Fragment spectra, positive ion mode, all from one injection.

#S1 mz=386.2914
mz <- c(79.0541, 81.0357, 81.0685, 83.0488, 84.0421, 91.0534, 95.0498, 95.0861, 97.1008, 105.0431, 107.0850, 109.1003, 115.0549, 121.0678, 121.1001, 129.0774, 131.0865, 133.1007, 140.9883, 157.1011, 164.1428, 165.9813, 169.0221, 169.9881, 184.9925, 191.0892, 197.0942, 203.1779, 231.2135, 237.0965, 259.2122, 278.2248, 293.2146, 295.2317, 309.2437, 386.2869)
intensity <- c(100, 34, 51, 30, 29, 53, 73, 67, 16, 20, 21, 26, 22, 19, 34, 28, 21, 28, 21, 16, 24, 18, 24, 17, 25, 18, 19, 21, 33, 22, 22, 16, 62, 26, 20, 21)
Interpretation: Ion formula probably C21H40NO5+. Confidence 0.87. Eluted at 3.9 min.
Peaks: 79.0541: C6H7+; 81.0685: C6H9+; 83.0488: C5H7O+; 91.0534: C7H7+; 95.0498: C6H7O+; 95.0861: C7H11+; 97.1008: C7H13+; 107.0850: C8H11+; 109.1003: C8H13+; 115.0549: C9H7+; 121.1001: C9H13+; 131.0865: C10H11+; 133.1007: C10H13+; 157.1011: C12H13+; 164.1428: C11H18N+; 203.1779: C15H23+; 309.2437: C19H33O3+ (loss of C2H7NO2); 386.2869: C21H40NO5+ (precursor)

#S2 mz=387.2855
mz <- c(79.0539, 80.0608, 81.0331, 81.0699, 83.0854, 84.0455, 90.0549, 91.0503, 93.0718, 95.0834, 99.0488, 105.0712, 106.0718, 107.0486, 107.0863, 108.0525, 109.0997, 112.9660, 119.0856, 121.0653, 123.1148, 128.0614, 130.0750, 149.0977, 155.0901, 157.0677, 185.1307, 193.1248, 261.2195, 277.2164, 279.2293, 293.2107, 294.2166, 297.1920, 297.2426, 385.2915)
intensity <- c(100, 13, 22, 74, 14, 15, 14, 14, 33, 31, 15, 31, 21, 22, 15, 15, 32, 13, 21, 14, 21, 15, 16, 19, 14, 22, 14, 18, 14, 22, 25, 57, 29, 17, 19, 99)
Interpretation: Small ions: 107.0863 C8H11+, 90.0549 C3H8NO2+, 84.0455 C4H6NO+, 83.0854 C6H11+. No confident formula. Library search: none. Eluted at 3.9 min.

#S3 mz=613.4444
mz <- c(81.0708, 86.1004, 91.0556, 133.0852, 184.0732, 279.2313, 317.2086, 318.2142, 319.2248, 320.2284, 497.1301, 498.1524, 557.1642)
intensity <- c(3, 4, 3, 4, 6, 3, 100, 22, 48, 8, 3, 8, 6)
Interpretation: Tentative formulas, best first: C31H66O9P+, score 0.10. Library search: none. Eluted at 3.9 min.

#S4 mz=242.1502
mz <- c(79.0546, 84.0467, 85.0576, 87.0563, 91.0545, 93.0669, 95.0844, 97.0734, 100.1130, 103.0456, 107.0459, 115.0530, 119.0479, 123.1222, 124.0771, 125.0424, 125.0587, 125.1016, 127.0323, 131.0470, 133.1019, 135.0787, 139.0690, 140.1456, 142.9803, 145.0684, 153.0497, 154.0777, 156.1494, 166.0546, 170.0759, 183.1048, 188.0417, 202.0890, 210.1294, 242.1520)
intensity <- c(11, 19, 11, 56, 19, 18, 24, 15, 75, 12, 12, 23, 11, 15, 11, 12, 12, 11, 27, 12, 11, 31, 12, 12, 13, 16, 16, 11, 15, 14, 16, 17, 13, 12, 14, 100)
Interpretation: Neutral losses: C3H2O3 to 156.1494. Small ions: 133.1019 C10H13+, 124.0771 C7H10NO+, 100.1130 C6H14N+, 91.0545 C7H7+, 87.0563 C3H7N2O+, 79.0546 C6H7+. Tentative formulas, best first: C11H20N3O3+, score 0.14. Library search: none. Eluted at 2.5 min.

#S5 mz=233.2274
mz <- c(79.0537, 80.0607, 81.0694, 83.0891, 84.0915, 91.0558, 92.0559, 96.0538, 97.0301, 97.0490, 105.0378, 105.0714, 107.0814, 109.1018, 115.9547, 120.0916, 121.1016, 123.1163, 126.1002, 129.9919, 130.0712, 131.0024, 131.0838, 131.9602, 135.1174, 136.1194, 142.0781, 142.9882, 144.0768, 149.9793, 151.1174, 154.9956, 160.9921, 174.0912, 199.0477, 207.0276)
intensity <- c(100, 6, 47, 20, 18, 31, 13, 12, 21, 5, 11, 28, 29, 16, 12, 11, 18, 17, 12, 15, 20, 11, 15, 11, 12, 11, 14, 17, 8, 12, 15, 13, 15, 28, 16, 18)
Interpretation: Ion formula probably C17H29+. Much of the strong signal is not assigned to this ion. Eluted at 3.9 min.

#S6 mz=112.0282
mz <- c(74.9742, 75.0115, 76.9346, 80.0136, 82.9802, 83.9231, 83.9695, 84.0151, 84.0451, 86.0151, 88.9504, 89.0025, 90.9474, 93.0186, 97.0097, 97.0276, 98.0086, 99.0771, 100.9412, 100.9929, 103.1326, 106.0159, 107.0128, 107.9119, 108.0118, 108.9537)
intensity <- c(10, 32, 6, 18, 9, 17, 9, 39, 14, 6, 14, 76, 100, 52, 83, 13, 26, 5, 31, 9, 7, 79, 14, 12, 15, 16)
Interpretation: Small ions: 80.0136 C4H2NO+. No confident formula. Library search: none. Eluted at 6.6 min.

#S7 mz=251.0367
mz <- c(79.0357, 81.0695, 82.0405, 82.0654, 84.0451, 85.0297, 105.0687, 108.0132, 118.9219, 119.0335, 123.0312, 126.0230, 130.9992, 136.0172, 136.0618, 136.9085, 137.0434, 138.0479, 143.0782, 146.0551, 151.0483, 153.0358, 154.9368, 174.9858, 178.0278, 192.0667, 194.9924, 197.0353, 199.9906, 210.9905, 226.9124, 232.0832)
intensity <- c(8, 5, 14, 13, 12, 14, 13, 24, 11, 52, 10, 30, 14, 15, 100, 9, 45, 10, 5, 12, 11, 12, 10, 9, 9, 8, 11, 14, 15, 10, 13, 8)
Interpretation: Ion formula probably C4H15N2O6S2+. This spectrum alone may not be enough to confirm it. Confidence 0.55. Eluted at 0.8 min.
Possible structures for C2H7NO3S [2M+H]+ (probability): 28% Taurine, NCCS(=O)(=O)O; 72% something else
Peaks: 84.0451: C4H6NO+; 85.0297: C4H5O2+; 119.0335: C4H7O4+; 126.0230: C2H8NO3S+; 130.9992: C4H3O5+; 136.0618: C4H10NO4+; 137.0434: C4H9O5+

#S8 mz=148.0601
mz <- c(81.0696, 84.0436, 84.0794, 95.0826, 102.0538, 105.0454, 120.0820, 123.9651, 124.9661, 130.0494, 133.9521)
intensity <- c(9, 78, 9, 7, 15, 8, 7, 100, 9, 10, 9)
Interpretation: [M+H]+ of C5H9NO4, probably glutamic acid, NC(CCC(=O)O)C(=O)O. Confidence 0.76. Eluted at 4.5 min.
Possible structures for C5H9NO4 [M+H]+ (probability): 76% glutamic acid, NC(CCC(=O)O)C(=O)O; 24% something else
Peaks: 84.0436: C4H6NO+ (loss of CH2O2 + H2O); 102.0538: C4H8NO2+ (loss of CH2O2); 130.0494: C5H8NO3+ (loss of H2O)

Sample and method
Species: Mus musculus
Instrument: maXis
Preparation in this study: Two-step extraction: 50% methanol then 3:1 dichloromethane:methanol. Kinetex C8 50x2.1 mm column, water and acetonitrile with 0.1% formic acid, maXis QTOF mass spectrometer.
Material: heart tissue
Health: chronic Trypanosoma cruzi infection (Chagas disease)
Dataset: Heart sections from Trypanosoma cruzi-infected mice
